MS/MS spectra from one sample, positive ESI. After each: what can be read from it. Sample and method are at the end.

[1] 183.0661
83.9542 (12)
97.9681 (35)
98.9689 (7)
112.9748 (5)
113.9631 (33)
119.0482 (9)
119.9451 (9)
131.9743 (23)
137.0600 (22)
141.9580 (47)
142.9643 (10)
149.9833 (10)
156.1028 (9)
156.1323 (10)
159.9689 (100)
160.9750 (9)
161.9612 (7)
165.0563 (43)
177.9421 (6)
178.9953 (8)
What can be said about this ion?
Likely inorganic or metal-containing ion. Retention 103 s.

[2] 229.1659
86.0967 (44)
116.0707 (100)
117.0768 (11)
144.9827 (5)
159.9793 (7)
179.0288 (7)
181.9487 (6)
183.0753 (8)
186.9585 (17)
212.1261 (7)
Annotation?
By mass alone: 116.0707 C5H10NO2+, 86.0967 C5H12N+. Often a marker: 86.0967 (leucine or isoleucine immonium); isomers are possible. Ranked ion formulas (unconfirmed): C10H21N4O2+ (score 0.20, explains 57%). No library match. Retention 107 s.

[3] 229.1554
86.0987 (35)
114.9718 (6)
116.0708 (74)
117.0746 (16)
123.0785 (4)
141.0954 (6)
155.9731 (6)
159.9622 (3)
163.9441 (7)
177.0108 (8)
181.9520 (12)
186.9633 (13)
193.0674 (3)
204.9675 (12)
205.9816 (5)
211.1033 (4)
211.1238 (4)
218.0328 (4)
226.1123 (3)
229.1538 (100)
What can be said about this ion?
Tentative composition C11H21N2O3+. Retention 109 s.

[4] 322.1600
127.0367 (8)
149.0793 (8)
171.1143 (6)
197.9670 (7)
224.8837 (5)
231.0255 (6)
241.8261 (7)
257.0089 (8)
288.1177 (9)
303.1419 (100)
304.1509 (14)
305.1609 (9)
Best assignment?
Precursor loses H2O to 304.1509. Ranked ion formulas (unconfirmed): C12H24N3O7+ (score 0.65, explains 55%). The first would be C12H23N3O7 as [M+H]+. Under C12H24N3O7+: assigned ions: 304.1509 C12H22N3O6+, 288.1177 C11H18N3O6+. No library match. Retention 117 s.

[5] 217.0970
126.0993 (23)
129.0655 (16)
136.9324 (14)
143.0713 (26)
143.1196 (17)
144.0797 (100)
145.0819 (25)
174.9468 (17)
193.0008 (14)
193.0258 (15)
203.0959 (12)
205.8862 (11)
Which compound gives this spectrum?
Ranked ion formulas (unconfirmed): C12H13N2O2+ (score 0.21, explains 25%). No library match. Retention 122 s.

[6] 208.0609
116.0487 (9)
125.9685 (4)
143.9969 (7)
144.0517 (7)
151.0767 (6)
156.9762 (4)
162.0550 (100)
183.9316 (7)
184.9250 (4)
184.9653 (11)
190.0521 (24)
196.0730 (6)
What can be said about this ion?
Ion C10H10NO4+, likely [M+H]+ of C10H9NO4; structure open. A better scan would help confirm this. Retention 122 s.
Annotated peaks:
- 116.0487 C8H6N+ (loss of C2H4O4)
- 162.0550 C9H8NO2+ (loss of CH2O2)

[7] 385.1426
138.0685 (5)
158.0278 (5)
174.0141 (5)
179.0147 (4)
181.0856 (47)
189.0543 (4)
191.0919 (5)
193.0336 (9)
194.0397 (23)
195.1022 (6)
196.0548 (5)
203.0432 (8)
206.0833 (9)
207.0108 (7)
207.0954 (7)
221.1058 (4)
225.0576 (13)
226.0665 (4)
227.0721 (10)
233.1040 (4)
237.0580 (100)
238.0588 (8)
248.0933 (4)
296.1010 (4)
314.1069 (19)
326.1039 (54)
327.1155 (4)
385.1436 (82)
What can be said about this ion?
Tentative composition C17H25N2O6S+. Retention 127 s.
Annotated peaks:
- 158.0278 C6H8NO2S+
- 181.0856 C10H13O3+
- 189.0543 C11H9O3+
- 191.0919 C8H15O5+
- 194.0397 C10H10O2S+•
- 195.1022 C11H15O3+
- 207.0108 C10H7O3S+
- 207.0954 C11H15N2S+
- 225.0576 C11H13O3S+
- 237.0580 C12H13O3S+
- 248.0933 C13H14NO4+
- 314.1069 C14H20NO5S+ (loss of C3H5NO)
- 326.1039 C15H20NO5S+ (loss of C2H5NO)

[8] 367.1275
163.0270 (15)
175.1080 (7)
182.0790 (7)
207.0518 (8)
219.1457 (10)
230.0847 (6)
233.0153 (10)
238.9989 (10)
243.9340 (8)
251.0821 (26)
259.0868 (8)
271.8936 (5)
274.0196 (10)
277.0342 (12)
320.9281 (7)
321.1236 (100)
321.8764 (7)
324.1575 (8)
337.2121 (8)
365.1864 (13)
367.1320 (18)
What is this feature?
Tentative composition C20H19N2O5+. A better scan would help confirm this. Retention 127 s.
Annotated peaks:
- 163.0270 C8H5NO3+•
- 251.0821 C15H11N2O2+
- 259.0868 C17H11N2O+
- 321.1236 C19H17N2O3+ (loss of CH2O2)
- 367.1320 C20H19N2O5+ (precursor)

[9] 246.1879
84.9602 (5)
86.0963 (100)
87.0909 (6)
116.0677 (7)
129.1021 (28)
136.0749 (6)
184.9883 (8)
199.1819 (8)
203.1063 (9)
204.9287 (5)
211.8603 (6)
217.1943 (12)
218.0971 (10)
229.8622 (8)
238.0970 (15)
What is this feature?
By mass alone: 86.0963 C5H12N+. Often a marker: 86.0963 (leucine or isoleucine immonium); isomers are possible. Formula: undetermined. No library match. Retention 134 s.

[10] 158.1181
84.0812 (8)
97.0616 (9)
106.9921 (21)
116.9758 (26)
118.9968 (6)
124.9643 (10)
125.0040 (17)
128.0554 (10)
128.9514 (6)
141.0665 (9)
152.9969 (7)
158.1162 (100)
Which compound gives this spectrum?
Tentative composition C8H16NO2+. A better scan would help confirm this. Retention 135 s.

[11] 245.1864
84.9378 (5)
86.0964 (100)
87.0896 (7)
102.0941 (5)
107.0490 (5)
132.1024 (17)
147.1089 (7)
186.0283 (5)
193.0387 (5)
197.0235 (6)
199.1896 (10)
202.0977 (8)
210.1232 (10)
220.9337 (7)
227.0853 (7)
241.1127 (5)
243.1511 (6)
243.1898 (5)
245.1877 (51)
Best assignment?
Ion C12H25N2O3+, likely [M+H]+ of C12H24N2O3; structure open. Likely class: Carboxylic acids and derivatives. A better scan would help confirm this. Retention 142 s.
Chance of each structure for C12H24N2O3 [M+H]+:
- 0.09 Leucylleucine, CC(C)CC(N)C(=O)NC(CC(C)C)C(=O)O
- 0.08 H-Leu-Ile-OH, CCC(C)C(NC(=O)C(N)CC(C)C)C(=O)O
- 0.04 H-Ile-Leu-OH, CCC(C)C(N)C(=O)NC(CC(C)C)C(=O)O
- 0.79 not listed
Annotated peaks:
- 86.0964 C5H12N+
- 107.0490 C7H7O+
- 132.1024 C6H14NO2+
- 245.1877 C12H25N2O3+ (precursor)

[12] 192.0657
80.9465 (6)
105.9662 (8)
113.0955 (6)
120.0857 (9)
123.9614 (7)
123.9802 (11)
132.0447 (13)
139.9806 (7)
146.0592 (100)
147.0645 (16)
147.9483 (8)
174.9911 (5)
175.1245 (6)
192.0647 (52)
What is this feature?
Ion C10H10NO3+, likely [M+H]+ of C10H9NO3; structure open. A better scan would help confirm this. Retention 142 s.
Chance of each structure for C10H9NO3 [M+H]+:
- 0.20 (2-oxo-2,3-dihydro-1H-indol-3-yl)acetic acid, O=C(O)CC1C(O)=Nc2ccccc21
- 0.06 3-oxo-2,4-dihydro-1H-quinoline-2-carboxylic acid, O=C(O)C1Nc2ccccc2CC1=O
- 0.03 2-oxo-1,2,3,4-tetrahydroquinoline-4-carboxylic acid, O=C(O)C1CC(O)=Nc2ccccc21
- 0.03 5-hydroxyindole-3-acetic acid, O=C(O)Cc1c[nH]c2ccc(O)cc12
- 0.68 not listed
Annotated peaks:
- 132.0447 C8H6NO+ (loss of C2H4O2)
- 146.0592 C9H8NO+ (loss of CH2O2)
- 192.0647 C10H10NO3+ (precursor)

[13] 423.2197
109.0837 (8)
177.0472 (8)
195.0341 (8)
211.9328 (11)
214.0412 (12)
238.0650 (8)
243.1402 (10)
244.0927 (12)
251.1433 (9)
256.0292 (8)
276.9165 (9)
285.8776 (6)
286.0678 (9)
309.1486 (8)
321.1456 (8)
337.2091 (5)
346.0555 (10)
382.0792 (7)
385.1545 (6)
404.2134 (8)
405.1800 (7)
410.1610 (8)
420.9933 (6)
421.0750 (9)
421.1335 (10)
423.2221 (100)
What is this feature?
Tentative composition C26H32ClN2O+. A better scan would help confirm this. Retention 143 s.

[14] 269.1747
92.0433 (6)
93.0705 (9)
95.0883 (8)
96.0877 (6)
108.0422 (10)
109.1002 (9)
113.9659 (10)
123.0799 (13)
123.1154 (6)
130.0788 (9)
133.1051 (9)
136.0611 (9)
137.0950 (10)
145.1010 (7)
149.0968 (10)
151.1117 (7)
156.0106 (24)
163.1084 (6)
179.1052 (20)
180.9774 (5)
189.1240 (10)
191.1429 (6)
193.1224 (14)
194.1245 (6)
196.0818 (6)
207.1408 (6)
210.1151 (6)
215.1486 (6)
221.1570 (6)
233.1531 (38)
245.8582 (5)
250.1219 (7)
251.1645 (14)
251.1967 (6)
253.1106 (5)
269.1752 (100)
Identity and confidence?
The ion is C15H25O4+. Retention 146 s.

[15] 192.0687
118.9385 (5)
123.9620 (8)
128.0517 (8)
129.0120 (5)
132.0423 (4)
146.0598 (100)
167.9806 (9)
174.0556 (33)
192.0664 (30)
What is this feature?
Tentative composition C7H14NO3S+. A better scan would help confirm this. Retention 146 s.

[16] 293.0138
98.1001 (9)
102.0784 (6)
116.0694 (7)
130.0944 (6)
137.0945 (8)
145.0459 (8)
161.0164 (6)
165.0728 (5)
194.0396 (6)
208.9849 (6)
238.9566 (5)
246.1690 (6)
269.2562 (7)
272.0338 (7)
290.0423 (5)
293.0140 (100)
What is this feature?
The ion is C9H10N4NaO2S2+. Another ion of the same compound would help confirm this. Retention 149 s.

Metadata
Source: Homo sapiens
Instrument: maXis
Preparation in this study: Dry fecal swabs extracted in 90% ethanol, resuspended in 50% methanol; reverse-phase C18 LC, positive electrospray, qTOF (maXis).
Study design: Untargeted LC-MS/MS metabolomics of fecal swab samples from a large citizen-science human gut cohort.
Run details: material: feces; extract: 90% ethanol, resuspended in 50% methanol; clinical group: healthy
Project: AmericanGut3K dataset
MassIVE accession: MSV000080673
